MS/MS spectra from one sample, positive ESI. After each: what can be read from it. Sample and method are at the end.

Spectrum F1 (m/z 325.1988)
103.054 13 C8H7+
105.070 13 C8H9+
131.049 32 C9H7O+
133.067 21
137.061 100 C8H9O2+
142.069 14
157.068 13
163.076 26 C10H11O2+
181.053 13
325.197 28 precursor
Assignment: Tentative composition C18H29O5+. A better scan would help confirm this. Confidence 0.74. Elutes at 178 s.
Ranked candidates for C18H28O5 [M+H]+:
- COc1cc(CCC(O)CC2(O)CCCCC2CO)ccc1O: 0.15
- CCCCCCOCCC(=O)C(O)Cc1ccc(O)c(OC)c1: 0.06
- none of these: 0.79

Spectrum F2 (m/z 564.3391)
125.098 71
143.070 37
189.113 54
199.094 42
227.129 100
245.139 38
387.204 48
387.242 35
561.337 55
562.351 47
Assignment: Not annotated. Elutes at 287 s.

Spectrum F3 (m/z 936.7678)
283.263 100 C18H35O2+
284.267 18
285.272 3
309.279 4
311.294 93 C20H39O2+
312.297 30
355.315 3
415.345 3
810.685 4
936.770 15 precursor
Assignment: [M+NH4]+ of C52H102O12; probably CCCCCCCCCCCCCCCCCC(=O)OCCOCCOCCOCCOCCOCCOCCOCCOCCOC(=O)CCCCCCCCCCCCCCC or a near isomer. Likely class: Glycerolipids. Confidence 0.73. Elutes at 577 s.
Ranked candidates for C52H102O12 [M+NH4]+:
- CCCCCCCCCCCCCCCCCC(=O)OCCOCCOCCOCCOCCOCCOCCOCCOCCOC(=O)CCCCCCCCCCCCCCC: 0.73
- none of these: 0.27

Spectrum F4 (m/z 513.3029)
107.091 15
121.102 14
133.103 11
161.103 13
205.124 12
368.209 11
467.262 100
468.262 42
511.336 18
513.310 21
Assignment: Precursor loses C2H6O to 467.262. By mass alone: 121.102 C9H13+. Elutes at 334 s.

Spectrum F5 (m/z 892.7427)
87.047 5
163.122 3
163.149 3
175.133 3
283.264 89 C18H35O2+
284.267 18
285.263 6
311.295 100 C20H39O2+
312.297 17
892.743 13 precursor
Assignment: [M+NH4]+ of C50H98O11; probably CCCCCCCCCCCCCCCCCC(=O)OCCOCCOCCOCCOCCOCCOCCOCCOC(=O)CCCCCCCCCCCCCCC or a near isomer. Likely class: Glycerolipids. Confidence 0.72. Elutes at 585 s.
Ranked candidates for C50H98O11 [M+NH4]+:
- CCCCCCCCCCCCCCCCCC(=O)OCCOCCOCCOCCOCCOCCOCCOCCOC(=O)CCCCCCCCCCCCCCC: 0.72
- none of these: 0.28

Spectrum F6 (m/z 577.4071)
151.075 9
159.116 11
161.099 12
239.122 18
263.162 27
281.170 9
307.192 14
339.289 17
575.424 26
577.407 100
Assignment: Unknown. Elutes at 513 s.

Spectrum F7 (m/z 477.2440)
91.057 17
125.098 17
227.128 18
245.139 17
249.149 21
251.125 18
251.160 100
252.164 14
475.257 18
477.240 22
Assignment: Ranked ion formulas (unconfirmed): C22H41N2O5S2+ (score 0.11, explains 81%). Elutes at 232 s.

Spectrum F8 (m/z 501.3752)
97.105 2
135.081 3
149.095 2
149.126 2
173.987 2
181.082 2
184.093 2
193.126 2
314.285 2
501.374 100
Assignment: Tentative composition C26H54NaO7+. Another ion of the same compound would help confirm this. Elutes at 435 s.

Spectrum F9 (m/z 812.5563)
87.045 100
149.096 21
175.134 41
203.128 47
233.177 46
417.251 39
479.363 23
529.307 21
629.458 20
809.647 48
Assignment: By mass alone: 87.045 C4H7O2+. Elutes at 530 s.

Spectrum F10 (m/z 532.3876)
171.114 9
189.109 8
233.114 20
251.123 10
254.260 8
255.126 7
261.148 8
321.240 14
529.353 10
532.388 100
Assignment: Not annotated. Elutes at 415 s.

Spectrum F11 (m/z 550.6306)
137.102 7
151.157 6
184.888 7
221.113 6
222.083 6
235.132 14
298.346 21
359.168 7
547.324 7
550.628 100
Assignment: Tentative composition C38H80N+. Elutes at 555 s.

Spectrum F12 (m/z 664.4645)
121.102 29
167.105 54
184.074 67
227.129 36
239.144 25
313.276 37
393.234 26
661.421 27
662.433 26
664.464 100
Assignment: By mass alone: 121.102 C9H13+. Elutes at 412 s.

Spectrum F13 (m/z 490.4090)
95.086 28 C7H11+
97.102 22 C7H13+
125.095 21
199.133 10 C11H19O3+
217.143 100 C11H21O4+
239.235 17
257.240 15
313.273 86 C19H37O3+
455.371 62 C27H51O5+ (H2O + NH3 lost)
456.376 12
Assignment: Tentative composition C27H56NO6+. Another ion of the same compound would help confirm this. Confidence 0.74. Elutes at 467 s.

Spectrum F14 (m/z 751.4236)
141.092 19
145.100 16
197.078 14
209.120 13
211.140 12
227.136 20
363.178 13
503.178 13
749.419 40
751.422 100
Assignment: By mass alone: 141.092 C8H13O2+. Elutes at 340 s.

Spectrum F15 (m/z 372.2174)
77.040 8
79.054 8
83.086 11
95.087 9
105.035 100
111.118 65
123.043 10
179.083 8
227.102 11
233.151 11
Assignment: By mass alone: 111.118 C8H15+, 83.086 C6H11+, 79.054 C6H7+. Elutes at 415 s.

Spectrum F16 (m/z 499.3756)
95.087 12
133.101 24 C10H13+
173.128 12
175.148 51 C13H19+
189.164 100 C14H21+
190.166 13
191.180 36 C14H23+
203.181 18 C15H23+
379.335 14 C28H43+
439.361 12
Assignment: Tentative composition C32H51O4+. A better scan would help confirm this. Confidence 0.66. Elutes at 449 s.

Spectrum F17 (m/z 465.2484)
83.090 6
97.067 7
109.103 15
137.140 6
173.095 8 C12H13O+
207.139 7 C13H19O2+
385.293 100 C20H42NaO5+ (SO3 lost)
386.301 14
387.304 6
463.298 7
Assignment: Likely formula C20H42O8S ([M+Na]+, ion C20H42NaO8S+). A better scan would help confirm this. Confidence 0.72. Elutes at 345 s.
Ranked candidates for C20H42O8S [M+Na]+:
- CCCCCCCCCCCCOCCOCCOCCOCCOS(=O)(=O)O: 0.17
- none of these: 0.83

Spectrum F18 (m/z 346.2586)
105.071 38 C8H9+
123.081 68 C8H11O+
127.112 72 C8H15O+
149.098 46
165.127 53 C11H17O+
175.149 50 C13H19+
189.128 57 C13H17O+
193.158 100
211.170 45 C13H23O2+
293.214 45
Assignment: Likely formula C18H32O5 ([M+NH4]+, ion C18H36NO5+). Confidence 0.86. Elutes at 227 s.

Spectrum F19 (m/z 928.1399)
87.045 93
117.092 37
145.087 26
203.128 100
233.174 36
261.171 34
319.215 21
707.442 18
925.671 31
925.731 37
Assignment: By mass alone: 117.092 C6H13O2+, 87.045 C4H7O2+. Elutes at 561 s.

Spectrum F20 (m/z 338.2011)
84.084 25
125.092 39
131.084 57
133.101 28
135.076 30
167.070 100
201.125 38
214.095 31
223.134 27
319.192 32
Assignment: By mass alone: 133.101 C10H13+. Elutes at 232 s.

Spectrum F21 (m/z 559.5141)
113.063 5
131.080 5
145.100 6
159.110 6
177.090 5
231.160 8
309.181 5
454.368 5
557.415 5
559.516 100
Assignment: Composition C34H68N2NaO2+; not identified further. Another ion of the same compound would help confirm this. Elutes at 519 s.

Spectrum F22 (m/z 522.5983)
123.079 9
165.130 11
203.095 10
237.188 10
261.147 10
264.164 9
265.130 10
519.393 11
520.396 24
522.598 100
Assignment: Tentative composition C36H76N+. A better scan would help confirm this. Elutes at 538 s.

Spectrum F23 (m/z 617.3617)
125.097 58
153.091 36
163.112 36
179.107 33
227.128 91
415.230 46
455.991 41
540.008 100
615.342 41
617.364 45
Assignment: By mass alone: 163.112 C11H15O+, 125.097 C8H13O+. Elutes at 342 s.

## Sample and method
Sample origin: Homo sapiens
Acquired on: maXis
Method: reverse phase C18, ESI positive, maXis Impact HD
Treatment: immunosuppressant therapy after organ transplant
Extract: methanol 100%
Clinical group: transplant recipients, chronic illness
Data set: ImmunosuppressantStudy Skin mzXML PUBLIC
